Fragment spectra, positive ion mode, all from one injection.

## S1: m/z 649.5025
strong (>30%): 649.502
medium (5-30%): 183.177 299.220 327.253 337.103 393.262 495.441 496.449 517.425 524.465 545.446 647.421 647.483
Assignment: Ion formula probably C37H70NaO7+. A better scan would help confirm this. RT = 12.0 min

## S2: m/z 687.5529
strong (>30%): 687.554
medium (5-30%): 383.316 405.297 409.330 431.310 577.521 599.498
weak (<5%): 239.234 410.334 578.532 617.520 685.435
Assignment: Ion formula probably C41H76NaO6+. A better scan would help confirm this. Confidence 0.52. RT = 12.7 min

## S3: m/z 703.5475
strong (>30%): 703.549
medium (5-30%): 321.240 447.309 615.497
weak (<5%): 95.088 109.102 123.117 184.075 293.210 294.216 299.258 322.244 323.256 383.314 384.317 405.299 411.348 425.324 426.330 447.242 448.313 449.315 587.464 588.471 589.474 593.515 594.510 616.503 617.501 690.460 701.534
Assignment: Fragment formulas: 615.497 C37H68NaO5+, 447.309 C25H44NaO5+, 321.240 C18H34NaO3+. Ion formula probably C41H76NaO7+. RT = 12.2 min

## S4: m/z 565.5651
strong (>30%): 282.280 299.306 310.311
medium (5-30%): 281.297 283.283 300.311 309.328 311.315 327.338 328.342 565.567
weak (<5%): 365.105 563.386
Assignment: Assigned ions: 310.311 C20H40NO+, 282.280 C18H36NO+. [M+H]+ of C36H72N2O2; probably N-[2-(hexadecanoylamino)ethyl]octadecanamide, CCCCCCCCCCCCCCCCCC(=O)NCCNC(=O)CCCCCCCCCCCCCCC or a near isomer. Confidence 0.73. RT = 13.1 min.
Chance of each structure for C36H72N2O2 [M+H]+: N-[2-(hexadecanoylamino)ethyl]octadecanamide, CCCCCCCCCCCCCCCCCC(=O)NCCNC(=O)CCCCCCCCCCCCCCC, p=0.73; not listed, p=0.27

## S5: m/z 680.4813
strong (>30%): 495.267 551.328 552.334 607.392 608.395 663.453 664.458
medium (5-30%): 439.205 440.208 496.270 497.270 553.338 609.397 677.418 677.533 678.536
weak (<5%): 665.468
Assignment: Fragment formulas: 607.392 C38H56O4P+, 551.328 C34H48O4P+, 495.267 C30H40O4P+. Likely Tris(2,4-di-tert-butylphenyl)phosphate, CC(C)(C)c1ccc(OP(=O)(Oc2ccc(C(C)(C)C)cc2C(C)(C)C)Oc2ccc(C(C)(C)C)cc2C(C)(C)C)c(C(C)(C)C)c1 (C42H63O4P, [M+NH4]+). Confidence 0.80. RT = 11.8 min.
Chance of each structure for C42H63O4P [M+NH4]+: Tris(2,4-di-tert-butylphenyl)phosphate, CC(C)(C)c1ccc(OP(=O)(Oc2ccc(C(C)(C)C)cc2C(C)(C)C)Oc2ccc(C(C)(C)C)cc2C(C)(C)C)c(C(C)(C)C)c1, p=0.80; not listed, p=0.20

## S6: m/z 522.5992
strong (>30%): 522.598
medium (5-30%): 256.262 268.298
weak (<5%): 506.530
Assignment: Ion formula probably C36H76N+. A better scan would help confirm this. RT = 12.3 min

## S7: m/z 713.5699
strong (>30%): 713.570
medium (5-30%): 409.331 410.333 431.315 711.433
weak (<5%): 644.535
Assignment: Ion formula probably C43H78NaO6+. Confidence 0.55. RT = 12.7 min

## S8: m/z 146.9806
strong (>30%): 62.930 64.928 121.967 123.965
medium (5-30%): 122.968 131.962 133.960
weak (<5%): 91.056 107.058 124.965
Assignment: Likely inorganic or metal-containing ion. Confidence 0.80. RT = 13.2 min

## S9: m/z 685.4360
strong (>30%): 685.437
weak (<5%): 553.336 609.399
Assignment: Ion formula probably C42H63NaO4P+. Another ion of the same compound would help confirm this. RT = 11.8 min

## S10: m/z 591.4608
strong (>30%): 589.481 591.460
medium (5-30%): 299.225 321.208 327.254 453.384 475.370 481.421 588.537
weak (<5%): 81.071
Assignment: The ion is C34H64NaO6+. A better scan would help confirm this. RT = 12.1 min

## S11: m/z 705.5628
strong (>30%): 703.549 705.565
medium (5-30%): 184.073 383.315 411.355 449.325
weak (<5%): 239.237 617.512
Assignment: Ion formula probably C41H78NaO7+. A better scan would help confirm this. RT = 12.4 min

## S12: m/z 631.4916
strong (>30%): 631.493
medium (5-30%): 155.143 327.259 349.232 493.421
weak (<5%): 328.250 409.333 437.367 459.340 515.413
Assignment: The ion is C37H68NaO6+. A better scan would help confirm this. RT = 12.4 min

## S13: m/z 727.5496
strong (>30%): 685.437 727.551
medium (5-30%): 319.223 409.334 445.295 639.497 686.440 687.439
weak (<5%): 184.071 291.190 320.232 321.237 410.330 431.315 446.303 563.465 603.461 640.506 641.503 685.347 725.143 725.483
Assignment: Fragments: 639.497 C39H68NaO5+, 563.465 C33H64NaO5+, 431.315 C25H44NaO4+. Ion formula probably C43H76NaO7+. RT = 11.9 min

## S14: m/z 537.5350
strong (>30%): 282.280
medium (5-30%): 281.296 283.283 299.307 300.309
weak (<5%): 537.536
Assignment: Peaks explained: 299.307 C18H39N2O+, 282.280 C18H36NO+, 281.296 C18H37N2+. Tentatively N-[2-(hexadecanoylamino)ethyl]hexadecanamide, CCCCCCCCCCCCCCCC(=O)NCCNC(=O)CCCCCCCCCCCCCCC or a related isomer (C34H68N2O2, [M+H]+). Confidence 0.68. RT = 12.0 min.
Chance of each structure for C34H68N2O2 [M+H]+: N-[2-(hexadecanoylamino)ethyl]hexadecanamide, CCCCCCCCCCCCCCCC(=O)NCCNC(=O)CCCCCCCCCCCCCCC, p=0.68; not listed, p=0.32

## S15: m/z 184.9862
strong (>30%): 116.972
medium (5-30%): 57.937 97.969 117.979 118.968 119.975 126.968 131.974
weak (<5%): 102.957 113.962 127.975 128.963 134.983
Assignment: Likely inorganic or metal-containing ion. Confidence 0.80. RT = 13.2 min

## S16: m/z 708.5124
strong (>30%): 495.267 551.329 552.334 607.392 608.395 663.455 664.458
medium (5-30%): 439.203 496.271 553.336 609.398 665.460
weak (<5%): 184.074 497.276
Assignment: Candidate ion formulas, none certain: C44H71NO4P+ 0.16. Mass differences fit C2H7N to 663.455. RT = 11.8 min

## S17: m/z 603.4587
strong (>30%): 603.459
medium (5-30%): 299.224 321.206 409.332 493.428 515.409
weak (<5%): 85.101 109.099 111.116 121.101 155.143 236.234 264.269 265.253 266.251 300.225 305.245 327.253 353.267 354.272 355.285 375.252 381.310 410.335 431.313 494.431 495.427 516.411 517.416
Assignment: Fragments: 493.428 C31H57O4+, 431.313 C25H44NaO4+, 409.332 C25H45O4+, 353.267 C19H38NaO4+, 321.206 C19H29O4+, 155.143 C10H19O+. The ion is C35H64NaO6+. Likely class: Glycerolipids. Confidence 0.98. RT = 11.9 min

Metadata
Source given for the study: food metagenome
Instrument: maXis
Preparation in this study: Standard ethanol extraction of food; C18 reversed-phase UHPLC, Bruker maXis Impact, positive polarity LC-MS/MS.
Sample: method: C18 RP-UHPLC, positive polarity, maXis Impact; food item: custard; extract: ethanol; material: food
Study: GFOP - Food - Plate9 complex
